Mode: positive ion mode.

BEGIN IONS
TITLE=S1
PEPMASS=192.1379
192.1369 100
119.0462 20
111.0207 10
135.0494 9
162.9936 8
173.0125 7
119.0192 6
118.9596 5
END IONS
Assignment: Ion formula probably C12H18NO+. It comes off at 204 s.

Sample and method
Sample metadata: a blank or control run
